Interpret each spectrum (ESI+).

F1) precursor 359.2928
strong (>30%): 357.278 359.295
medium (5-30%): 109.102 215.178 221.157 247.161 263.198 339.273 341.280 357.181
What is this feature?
Ion formula C24H39O2+; adduct and structure open. A better scan would help confirm this. Eluted at 9.7 min.

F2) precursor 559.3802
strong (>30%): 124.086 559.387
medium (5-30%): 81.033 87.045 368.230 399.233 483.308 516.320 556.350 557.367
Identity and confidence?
Low-mass fragments fit 124.086 C6H10N3+, 87.045 C4H7O2+. No confident formula. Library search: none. Eluted at 9.7 min.

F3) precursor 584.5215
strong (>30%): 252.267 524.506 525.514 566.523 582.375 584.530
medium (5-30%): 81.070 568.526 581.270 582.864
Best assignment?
Ion formula C35H70NO5+; adduct and structure open. A better scan would help confirm this. Eluted at 9.8 min.

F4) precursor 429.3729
strong (>30%): 165.091 [C10H13O2+] 429.373 [C29H49O2+ (precursor)]
medium (5-30%): 149.098 163.111 [C11H15O+] 191.106 [C12H15O2+] 219.137 [C14H19O2+] 427.307
weak (<5%): 177.090 [C11H13O2+] 233.153 [C15H21O2+] 247.176
What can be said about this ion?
Ion formula C29H49O2+; adduct and structure open. A better scan would help confirm this. Estimated probability 0.96. Eluted at 9.7 min.

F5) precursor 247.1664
strong (>30%): 124.087 [C6H10N3+]
medium (5-30%): 157.075 165.113 [C8H13N4+ (C4H6N2 lost)] 193.119 [C8H13N6+ (C4H6 lost)] 205.986 206.145 218.216
What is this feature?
Ion formula probably C12H19N6+. A better scan would help confirm this. Estimated probability 0.90. Eluted at 9.5 min.

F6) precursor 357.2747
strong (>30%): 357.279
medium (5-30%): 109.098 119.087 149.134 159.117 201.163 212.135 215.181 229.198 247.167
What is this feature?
No confident formula. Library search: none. Eluted at 9.8 min.

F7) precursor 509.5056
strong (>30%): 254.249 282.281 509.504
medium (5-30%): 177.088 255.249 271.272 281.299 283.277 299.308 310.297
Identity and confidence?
Ion formula probably C32H65N2O2+. A better scan would help confirm this. Eluted at 9.7 min.

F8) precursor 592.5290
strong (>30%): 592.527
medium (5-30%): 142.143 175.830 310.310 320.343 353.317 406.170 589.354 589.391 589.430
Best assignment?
Ion formula probably C37H70NO4+. A better scan would help confirm this. Eluted at 9.6 min.

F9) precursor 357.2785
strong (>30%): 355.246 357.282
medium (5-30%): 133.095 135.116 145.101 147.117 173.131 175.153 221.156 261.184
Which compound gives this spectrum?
Low-mass fragments fit 147.117 C11H15+, 145.101 C11H13+, 135.116 C10H15+. No confident formula. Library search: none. Eluted at 9.8 min.

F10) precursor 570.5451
strong (>30%): 552.537 [C35H70NO3+ (H2O lost)] 570.547 [C35H72NO4+ (precursor)]
medium (5-30%): 266.284 [C18H36N+] 284.295 [C18H38NO+] 534.516 535.527 553.534
weak (<5%): 283.282 302.306 [C18H40NO2+] 551.500
Best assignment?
A weak lead: Cer 35:0;O3, C35H71NO4, [M+H]+. A better scan would help confirm this. Estimated probability 0.69. Eluted at 9.6 min.

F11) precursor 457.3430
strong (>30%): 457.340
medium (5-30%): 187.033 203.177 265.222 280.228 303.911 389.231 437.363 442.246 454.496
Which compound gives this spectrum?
Ion formula probably C28H45N2O3+. A better scan would help confirm this. Eluted at 9.5 min.

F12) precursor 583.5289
strong (>30%): 265.256 283.264 [C18H35O2+]
medium (5-30%): 157.123 [C9H17O2+] 195.174 [C13H23O+] 228.204 284.268 299.259 [C18H35O3+] 547.519 548.513 583.531 [C36H71O5+ (precursor)]
Which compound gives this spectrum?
Likely formula C36H70O5 ([M+H]+, ion C36H71O5+). Class: Fatty Acyls. Estimated probability 0.79. Eluted at 9.5 min.
Candidates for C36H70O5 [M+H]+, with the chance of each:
  12-(12-hydroxyoctadecanoyloxy)octadecanoic acid, CCCCCCC(O)CCCCCCCCCCC(=O)OC(CCCCCC)CCCCCCCCCCC(=O)O, p=20%
  12-(7-hydroxyoctadecanoyloxy)octadecanoic acid, CCCCCCCCCCCC(O)CCCCCC(=O)OC(CCCCCC)CCCCCCCCCCC(=O)O, p=8%
  2-(2-hexadecanoyloxyethoxy)ethyl hexadecanoate, CCCCCCCCCCCCCCCC(=O)OCCOCCOC(=O)CCCCCCCCCCCCCCC, p=3%
  something else, p=69%

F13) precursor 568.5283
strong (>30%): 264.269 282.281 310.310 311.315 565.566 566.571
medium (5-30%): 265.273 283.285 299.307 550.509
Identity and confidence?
Ion formula probably C35H70NO4+. Eluted at 9.4 min.

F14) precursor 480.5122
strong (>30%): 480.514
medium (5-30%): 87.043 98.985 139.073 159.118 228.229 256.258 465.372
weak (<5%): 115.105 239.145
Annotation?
Ion formula probably C32H66NO+. A better scan would help confirm this. Eluted at 9.4 min.

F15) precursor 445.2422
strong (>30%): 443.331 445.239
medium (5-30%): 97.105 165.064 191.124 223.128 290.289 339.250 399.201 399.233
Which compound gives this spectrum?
Precursor loses C2H6O to 399.201. No confident formula. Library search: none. Eluted at 9.6 min.

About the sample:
Source: Homo sapiens
Acquired on: maXis impact HD
Method: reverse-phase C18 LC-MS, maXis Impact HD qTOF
Material: stool (fecal swab)
Extract: 90% ethanol-water
Study: American Gut Phase 1 - Metabolomics
Tags: human, stool, fecal, metabolome
